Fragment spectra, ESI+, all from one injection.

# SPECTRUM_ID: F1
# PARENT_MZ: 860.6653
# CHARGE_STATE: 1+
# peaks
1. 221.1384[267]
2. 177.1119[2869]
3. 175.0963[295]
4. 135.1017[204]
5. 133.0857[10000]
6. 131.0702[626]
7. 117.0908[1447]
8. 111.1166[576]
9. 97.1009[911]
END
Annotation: Tentatively CCCCCCCCCCCCCCCCCCOCCOCCOCCOCCOCCOCCOCCOCCOCCOCCOCCOCCOCCO or a related isomer (C44H90O14, [M+NH4]+). Class: Organooxygen compounds. Confidence 0.54. tR 11.5 min.
Fragment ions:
97.1009: C7H13+
111.1166: C8H15+
117.0908: C6H13O2+
131.0702: C6H11O3+
133.0857: C6H13O3+
177.1119: C8H17O4+
Candidates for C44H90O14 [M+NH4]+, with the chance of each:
54% CCCCCCCCCCCCCCCCCCOCCOCCOCCOCCOCCOCCOCCOCCOCCOCCOCCOCCOCCO
46% not listed

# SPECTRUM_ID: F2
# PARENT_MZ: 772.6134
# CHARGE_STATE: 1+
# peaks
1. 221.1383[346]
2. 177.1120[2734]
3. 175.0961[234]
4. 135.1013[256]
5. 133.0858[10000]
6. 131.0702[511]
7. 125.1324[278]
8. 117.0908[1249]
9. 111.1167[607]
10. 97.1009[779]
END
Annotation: Tentatively CCCCCCCCCCCCCCCCCCOCCOCCOCCOCCOCCOCCOCCOCCOCCOCCOCCO or a related isomer (C40H82O12, [M+NH4]+). Class: Organooxygen compounds. Confidence 0.60. tR 11.8 min.
Fragment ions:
97.1009: C7H13+
111.1167: C8H15+
117.0908: C6H13O2+
131.0702: C6H11O3+
133.0858: C6H13O3+
177.1120: C8H17O4+
Candidates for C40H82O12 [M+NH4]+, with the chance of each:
60% CCCCCCCCCCCCCCCCCCOCCOCCOCCOCCOCCOCCOCCOCCOCCOCCOCCO
40% not listed

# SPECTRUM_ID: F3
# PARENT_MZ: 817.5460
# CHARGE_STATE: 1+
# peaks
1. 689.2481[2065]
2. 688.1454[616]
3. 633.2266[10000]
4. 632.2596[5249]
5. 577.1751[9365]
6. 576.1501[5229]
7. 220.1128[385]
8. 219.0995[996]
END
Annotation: Tentative composition C48H73N4O7+. A better scan would help confirm this. Some main peaks are unassigned, so the spectrum may be mixed. tR 11.9 min.

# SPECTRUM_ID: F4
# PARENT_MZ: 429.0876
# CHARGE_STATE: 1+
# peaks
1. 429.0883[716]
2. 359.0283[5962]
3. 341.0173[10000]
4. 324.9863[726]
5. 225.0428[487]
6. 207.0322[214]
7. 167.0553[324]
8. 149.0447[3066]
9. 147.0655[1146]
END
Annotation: Reads as siloxane background ion. Confidence 0.95. tR 11.9 min.

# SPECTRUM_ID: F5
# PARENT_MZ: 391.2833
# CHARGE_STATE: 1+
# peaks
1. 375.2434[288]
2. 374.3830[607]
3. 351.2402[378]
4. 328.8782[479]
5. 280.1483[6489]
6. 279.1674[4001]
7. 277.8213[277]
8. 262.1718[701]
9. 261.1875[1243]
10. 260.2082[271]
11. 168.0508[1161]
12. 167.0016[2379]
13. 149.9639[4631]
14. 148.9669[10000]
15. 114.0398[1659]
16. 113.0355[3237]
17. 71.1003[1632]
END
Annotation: Tentative composition C24H39O4+. A better scan would help confirm this. Some main peaks are unassigned, so the spectrum may be mixed. tR 12.0 min.

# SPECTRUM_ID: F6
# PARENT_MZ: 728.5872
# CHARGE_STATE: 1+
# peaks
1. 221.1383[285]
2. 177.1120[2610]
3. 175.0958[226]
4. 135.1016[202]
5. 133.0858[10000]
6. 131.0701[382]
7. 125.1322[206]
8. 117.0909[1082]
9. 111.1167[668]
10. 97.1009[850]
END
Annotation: Tentatively CCCCCCCCCCCCCCCCCCOCCOCCOCCOCCOCCOCCOCCOCCOCCOCCO or a related isomer (C38H78O11, [M+NH4]+). Confidence 0.63. tR 12.0 min.
Fragment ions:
97.1009: C7H13+
111.1167: C8H15+
117.0909: C6H13O2+
Candidates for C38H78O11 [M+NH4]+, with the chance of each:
63% CCCCCCCCCCCCCCCCCCOCCOCCOCCOCCOCCOCCOCCOCCOCCOCCO
37% not listed

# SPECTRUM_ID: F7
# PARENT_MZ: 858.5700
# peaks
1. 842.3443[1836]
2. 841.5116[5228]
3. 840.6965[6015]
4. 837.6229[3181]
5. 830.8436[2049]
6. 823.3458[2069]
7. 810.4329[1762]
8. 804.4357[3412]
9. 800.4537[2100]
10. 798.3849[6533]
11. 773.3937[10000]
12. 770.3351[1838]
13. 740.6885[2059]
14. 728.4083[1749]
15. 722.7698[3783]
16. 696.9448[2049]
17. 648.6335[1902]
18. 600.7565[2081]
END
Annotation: Tentative composition C50H76N5O7+. Another ion of the same compound would help confirm this. Some main peaks are unassigned, so the spectrum may be mixed. tR 12.1 min.

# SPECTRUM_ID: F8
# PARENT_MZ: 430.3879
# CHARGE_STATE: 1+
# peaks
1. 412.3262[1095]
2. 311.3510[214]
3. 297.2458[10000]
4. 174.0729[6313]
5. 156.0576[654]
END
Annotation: Ion formula C25H52NO4+; adduct and structure open. A better scan would help confirm this. Some main peaks are unassigned, so the spectrum may be mixed. tR 12.2 min.

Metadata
Source: Homo sapiens
Mass spectrometer: LTQ Velos ETD
This injection: method: LC-MS/MS lipidomics, positive mode; clinical group: undiagnosed disease patient or relative; material: cerebrospinal fluid
Dataset: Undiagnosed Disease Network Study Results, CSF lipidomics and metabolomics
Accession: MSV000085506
